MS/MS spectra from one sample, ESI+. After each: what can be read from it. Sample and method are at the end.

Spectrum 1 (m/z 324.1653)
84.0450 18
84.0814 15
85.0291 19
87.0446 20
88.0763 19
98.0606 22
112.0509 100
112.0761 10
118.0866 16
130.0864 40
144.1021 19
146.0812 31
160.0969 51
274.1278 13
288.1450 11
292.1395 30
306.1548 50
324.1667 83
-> Likely formula C13H25NO8 ([M+H]+, ion C13H26NO8+). tR 51 s.
Fragment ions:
  84.0450 = C4H6NO+
  84.0814 = C5H10N+
  85.0291 = C4H5O2+
  87.0446 = C4H7O2+
  88.0763 = C4H10NO+
  98.0606 = C5H8NO+
  112.0761 = C6H10NO+
  118.0866 = C5H12NO2+
  130.0864 = C6H12NO2+
  144.1021 = C7H14NO2+
  146.0812 = C6H12NO3+
  160.0969 = C7H14NO3+
  288.1450 = C13H22NO6+ loss of 2 H2O
  292.1395 = C12H22NO7+ loss of CH4O
  306.1548 = C13H24NO7+ loss of H2O
  324.1667 = precursor

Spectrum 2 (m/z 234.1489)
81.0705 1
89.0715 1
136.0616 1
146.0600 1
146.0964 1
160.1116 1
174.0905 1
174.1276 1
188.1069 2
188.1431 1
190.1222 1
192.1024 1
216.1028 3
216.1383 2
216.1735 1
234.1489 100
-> The ion is C14H20NO2+. tR 40 s.
Fragment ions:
  81.0705 = C6H9+
  146.0600 = C9H8NO+ loss of C5H12O
  146.0964 = C10H12N+ loss of C4H8O2
  160.1116 = C11H14N+ loss of C3H6O2
  174.1276 = C12H16N+ loss of C2H4O2
  188.1069 = C12H14NO+ loss of C2H6O
  188.1431 = C13H18N+ loss of CH2O2
  192.1024 = C11H14NO2+ loss of C3H6
  216.1383 = C14H18NO+ loss of H2O
  234.1489 = precursor

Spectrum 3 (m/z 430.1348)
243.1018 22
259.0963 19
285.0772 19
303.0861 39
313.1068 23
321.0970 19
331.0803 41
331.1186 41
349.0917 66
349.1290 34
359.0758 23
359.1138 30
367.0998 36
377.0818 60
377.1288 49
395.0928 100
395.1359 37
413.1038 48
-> Likely formula C18H20O11 ([M+NH4]+, ion C18H24NO11+). tR 42 s.

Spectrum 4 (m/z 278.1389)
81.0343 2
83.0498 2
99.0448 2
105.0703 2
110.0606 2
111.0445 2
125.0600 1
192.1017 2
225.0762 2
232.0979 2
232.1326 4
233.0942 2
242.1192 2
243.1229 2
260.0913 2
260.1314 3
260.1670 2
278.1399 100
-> Best ion formula, uncertain: C15H20NO4+. tR 62 s.
Fragment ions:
  81.0343 = C5H5O+
  83.0498 = C5H7O+
  99.0448 = C5H7O2+
  105.0703 = C8H9+
  110.0606 = C6H8NO+
  111.0445 = C6H7O2+
  125.0600 = C7H9O2+
  192.1017 = C11H14NO2+ loss of C4H6O2
  232.0979 = C13H14NO3+ loss of C2H6O
  242.1192 = C15H16NO2+ loss of 2 H2O
  278.1399 = precursor

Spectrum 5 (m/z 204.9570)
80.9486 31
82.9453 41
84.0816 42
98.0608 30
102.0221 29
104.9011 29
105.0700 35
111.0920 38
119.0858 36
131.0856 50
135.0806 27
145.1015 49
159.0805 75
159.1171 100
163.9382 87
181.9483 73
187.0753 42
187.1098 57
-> Likely inorganic or metal-containing ion. A better scan would help confirm this. tR 35 s.

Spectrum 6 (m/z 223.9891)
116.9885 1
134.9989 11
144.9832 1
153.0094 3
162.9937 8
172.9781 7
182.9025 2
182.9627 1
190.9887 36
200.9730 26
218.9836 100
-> Likely metal adduct ion. tR 32 s.

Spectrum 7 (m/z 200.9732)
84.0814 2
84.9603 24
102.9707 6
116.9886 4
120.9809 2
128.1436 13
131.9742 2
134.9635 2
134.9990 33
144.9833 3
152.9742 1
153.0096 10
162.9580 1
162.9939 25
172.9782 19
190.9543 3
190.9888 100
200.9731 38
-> Probably not a sample metabolite as such: calcium adduct ion, CaC8H3NO3+. tR 32 s.

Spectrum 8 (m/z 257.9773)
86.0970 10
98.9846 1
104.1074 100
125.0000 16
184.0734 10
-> Likely inorganic or metal-containing ion. A better scan would help confirm this. tR 35 s.

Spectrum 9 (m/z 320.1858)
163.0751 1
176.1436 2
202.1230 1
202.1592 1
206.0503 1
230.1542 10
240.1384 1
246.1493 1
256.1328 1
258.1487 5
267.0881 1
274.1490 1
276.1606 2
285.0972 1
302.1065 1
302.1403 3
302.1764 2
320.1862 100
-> Best ion formula, uncertain: C18H26NO4+. tR 40 s.
Fragment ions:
  163.0751 = C10H11O2+
  176.1436 = C12H18N+
  202.1230 = C13H16NO+
  202.1592 = C14H20N+
  230.1542 = C15H20NO+ loss of C3H6O3
  240.1384 = C16H18NO+ loss of C2H8O3
  246.1493 = C15H20NO2+ loss of C3H6O2
  258.1487 = C16H20NO2+ loss of C2H6O2
  276.1606 = C16H22NO3+ loss of C2H4O
  302.1764 = C18H24NO3+ loss of H2O
  320.1862 = precursor

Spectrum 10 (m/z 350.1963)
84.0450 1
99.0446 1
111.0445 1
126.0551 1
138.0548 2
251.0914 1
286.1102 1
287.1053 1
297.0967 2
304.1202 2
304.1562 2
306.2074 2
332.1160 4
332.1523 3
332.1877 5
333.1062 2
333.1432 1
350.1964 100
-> Likely formula C19H27NO5 ([M+H]+, ion C19H28NO5+). tR 41 s.

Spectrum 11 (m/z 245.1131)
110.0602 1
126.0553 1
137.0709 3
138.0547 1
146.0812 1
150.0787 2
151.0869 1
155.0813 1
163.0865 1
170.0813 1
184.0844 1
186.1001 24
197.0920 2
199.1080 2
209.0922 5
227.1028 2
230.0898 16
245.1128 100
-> [M+H]+ of C10H16N2O5, probably Palythine, COC1=C(NCC(=O)O)CC(O)(CO)CC1=N. Class: Carboxylic acids and derivatives. tR 43 s.
Candidates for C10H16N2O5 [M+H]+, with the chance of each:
  Palythine, COC1=C(NCC(=O)O)CC(O)(CO)CC1=N 79%
  not listed 21%
Fragment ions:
  126.0553 = C6H8NO2+
  137.0709 = C7H9N2O+
  151.0869 = C8H11N2O+ loss of C2H6O4
  163.0865 = C9H11N2O+ loss of CH6O4
  170.0813 = C8H12NO3+ loss of C2H5NO2
  197.0920 = C9H13N2O3+ loss of CH4O2
  199.1080 = C9H15N2O3+ loss of CH2O2
  209.0922 = C10H13N2O3+ loss of 2 H2O
  227.1028 = C10H15N2O4+ loss of H2O
  230.0898 = C9H14N2O5+•
  245.1128 = precursor

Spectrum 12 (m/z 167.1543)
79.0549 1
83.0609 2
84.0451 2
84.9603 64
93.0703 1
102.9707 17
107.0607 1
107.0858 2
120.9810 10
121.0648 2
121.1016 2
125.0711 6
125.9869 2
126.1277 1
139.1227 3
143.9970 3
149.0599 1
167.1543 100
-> Likely inorganic or metal-containing ion. A better scan would help confirm this. tR 30 s.

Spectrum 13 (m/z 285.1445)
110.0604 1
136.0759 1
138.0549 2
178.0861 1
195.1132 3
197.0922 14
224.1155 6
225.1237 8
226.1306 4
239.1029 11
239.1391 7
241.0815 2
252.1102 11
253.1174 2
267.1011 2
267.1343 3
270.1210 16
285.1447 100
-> [M+H]+ of C13H20N2O5, probably Palythene, CC=CNC1=C(OC)C(=NCC(=O)O)CC(O)(CO)C1. tR 54 s.
Candidates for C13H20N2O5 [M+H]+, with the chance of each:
  Palythene, CC=CNC1=C(OC)C(=NCC(=O)O)CC(O)(CO)C1 74%
  not listed 26%
Fragment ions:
  110.0604 = C6H8NO+
  136.0759 = C8H10NO+
  138.0549 = C7H8NO2+
  178.0861 = C10H12NO2+
  195.1132 = C10H15N2O2+ loss of C3H6O3
  197.0922 = C9H13N2O3+ loss of C4H8O2
  224.1155 = C11H16N2O3+•
  225.1237 = C11H17N2O3+ loss of C2H4O2
  239.1029 = C11H15N2O4+ loss of C2H6O
  239.1391 = C12H19N2O3+ loss of CH2O2
  252.1102 = C12H16N2O4+•
  267.1343 = C13H19N2O4+ loss of H2O
  270.1210 = C12H18N2O5+•
  285.1447 = precursor

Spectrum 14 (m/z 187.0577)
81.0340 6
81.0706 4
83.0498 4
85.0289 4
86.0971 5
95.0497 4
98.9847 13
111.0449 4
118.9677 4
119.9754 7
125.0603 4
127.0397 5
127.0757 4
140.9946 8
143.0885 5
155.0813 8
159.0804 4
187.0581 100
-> Formula: undetermined. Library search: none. tR 46 s.

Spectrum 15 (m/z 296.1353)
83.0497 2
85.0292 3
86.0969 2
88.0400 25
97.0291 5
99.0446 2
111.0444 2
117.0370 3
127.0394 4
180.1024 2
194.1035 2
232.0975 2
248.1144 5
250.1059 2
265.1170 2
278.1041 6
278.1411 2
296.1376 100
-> Best ion formula, uncertain: C12H18N5O4+. The call may need more than this one scan. tR 60 s.
Candidates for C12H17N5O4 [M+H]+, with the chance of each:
  N6,N6-Dimethyladenosine, CN(C)c1ncnc2c1ncn2C1OC(CO)C(O)C1O 30%
  not listed 70%
Fragment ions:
  83.0497 = C5H7O+
  85.0292 = C4H5O2+
  86.0969 = C5H12N+
  88.0400 = C3H6NO2+
  97.0291 = C5H5O2+
  99.0446 = C5H7O2+
  111.0444 = C6H7O2+
  127.0394 = C6H7O3+
  180.1024 = C10H14NO2+
  194.1035 = C8H12N5O+
  248.1144 = C11H14N5O2+ loss of CH4O2
  296.1376 = precursor

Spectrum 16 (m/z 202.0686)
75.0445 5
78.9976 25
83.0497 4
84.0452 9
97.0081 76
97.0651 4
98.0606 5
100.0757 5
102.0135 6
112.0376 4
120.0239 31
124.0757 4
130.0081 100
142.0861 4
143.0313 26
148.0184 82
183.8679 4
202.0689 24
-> The ion is C6H13NNaO5+. A better scan would help confirm this. Some main peaks are unassigned, so the spectrum may be mixed. tR 35 s.

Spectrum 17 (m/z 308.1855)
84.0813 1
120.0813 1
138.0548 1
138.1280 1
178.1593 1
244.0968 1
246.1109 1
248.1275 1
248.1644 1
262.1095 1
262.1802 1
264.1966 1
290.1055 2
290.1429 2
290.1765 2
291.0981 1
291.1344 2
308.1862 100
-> Best ion formula, uncertain: C17H26NO4+. tR 40 s.
Fragment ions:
  84.0813 = C5H10N+
  120.0813 = C8H10N+
  138.0548 = C7H8NO2+
  138.1280 = C9H16N+
  178.1593 = C12H20N+
  248.1644 = C15H22NO2+ loss of C2H4O2
  262.1802 = C16H24NO2+ loss of CH2O2
  264.1966 = C16H26NO2+ loss of CO2
  290.1765 = C17H24NO3+ loss of H2O
  308.1862 = precursor

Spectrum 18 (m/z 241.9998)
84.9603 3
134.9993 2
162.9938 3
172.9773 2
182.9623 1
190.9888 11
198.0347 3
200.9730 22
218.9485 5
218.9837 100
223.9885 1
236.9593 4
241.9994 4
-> Likely inorganic or metal-containing ion. tR 34 s.

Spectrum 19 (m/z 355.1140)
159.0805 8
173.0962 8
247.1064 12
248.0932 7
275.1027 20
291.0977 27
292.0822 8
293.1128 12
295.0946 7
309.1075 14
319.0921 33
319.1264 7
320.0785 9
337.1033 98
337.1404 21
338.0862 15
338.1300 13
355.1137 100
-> Likely formula C15H18N2O8 ([M+H]+, ion C15H19N2O8+). tR 57 s.
Fragment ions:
  159.0805 = C11H11O+
  173.0962 = C12H13O+
  248.0932 = C13H14NO4+
  275.1027 = C14H15N2O4+ loss of CH4O4
  291.0977 = C14H15N2O5+ loss of CH2O2 + H2O
  292.0822 = C14H14NO6+ loss of CH5NO2
  337.1033 = C15H17N2O7+ loss of H2O
  355.1137 = precursor

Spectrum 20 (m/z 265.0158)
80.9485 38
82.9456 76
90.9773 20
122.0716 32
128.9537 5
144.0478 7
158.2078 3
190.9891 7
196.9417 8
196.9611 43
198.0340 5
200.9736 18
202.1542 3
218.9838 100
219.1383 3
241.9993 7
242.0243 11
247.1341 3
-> Likely inorganic or metal-containing ion. tR 34 s.

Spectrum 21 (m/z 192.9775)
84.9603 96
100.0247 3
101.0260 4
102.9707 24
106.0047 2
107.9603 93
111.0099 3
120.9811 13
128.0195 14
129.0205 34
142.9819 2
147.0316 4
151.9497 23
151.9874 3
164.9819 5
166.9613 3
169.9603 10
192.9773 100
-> Probably not a sample metabolite as such: calcium adduct ion, CaC3H4N3O3Na+. tR 33 s.

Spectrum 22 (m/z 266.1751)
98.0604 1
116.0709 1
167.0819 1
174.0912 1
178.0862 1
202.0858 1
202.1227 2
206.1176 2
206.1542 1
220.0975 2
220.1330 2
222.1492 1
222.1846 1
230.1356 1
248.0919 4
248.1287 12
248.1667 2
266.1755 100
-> Best ion formula, uncertain: C15H24NO3+. tR 39 s.

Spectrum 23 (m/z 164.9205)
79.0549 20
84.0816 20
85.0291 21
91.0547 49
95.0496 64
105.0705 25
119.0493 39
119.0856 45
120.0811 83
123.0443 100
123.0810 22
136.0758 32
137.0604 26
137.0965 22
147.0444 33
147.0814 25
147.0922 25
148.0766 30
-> Formula: undetermined. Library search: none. tR 36 s.

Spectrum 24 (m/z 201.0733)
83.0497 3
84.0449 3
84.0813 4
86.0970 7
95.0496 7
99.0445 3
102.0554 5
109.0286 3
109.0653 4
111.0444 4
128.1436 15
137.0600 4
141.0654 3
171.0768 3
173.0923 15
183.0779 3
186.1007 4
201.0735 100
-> Small ions: 171.0768 C7H11N2O3+, 84.0449 C4H6NO+. Formula: undetermined. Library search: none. tR 52 s.

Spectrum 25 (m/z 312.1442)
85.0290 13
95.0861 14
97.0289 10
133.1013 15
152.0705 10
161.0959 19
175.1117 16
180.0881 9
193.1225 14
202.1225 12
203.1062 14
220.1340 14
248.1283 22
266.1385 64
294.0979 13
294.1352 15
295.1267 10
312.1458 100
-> The ion is C15H22NO6+. tR 43 s.
Fragment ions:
  85.0290 = C4H5O2+
  95.0861 = C7H11+
  97.0289 = C5H5O2+
  152.0705 = C8H10NO2+
  161.0959 = C11H13O+
  175.1117 = C12H15O+
  180.0881 = C6H14NO5+
  193.1225 = C12H17O2+
  202.1225 = C13H16NO+
  220.1340 = C13H18NO2+ loss of C2H4O4
  248.1283 = C14H18NO3+ loss of CH2O2 + H2O
  294.1352 = C15H20NO5+ loss of H2O
  312.1458 = precursor

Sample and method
Source given for the study: environmental samples
Acquired on: Q Exactive
Preparation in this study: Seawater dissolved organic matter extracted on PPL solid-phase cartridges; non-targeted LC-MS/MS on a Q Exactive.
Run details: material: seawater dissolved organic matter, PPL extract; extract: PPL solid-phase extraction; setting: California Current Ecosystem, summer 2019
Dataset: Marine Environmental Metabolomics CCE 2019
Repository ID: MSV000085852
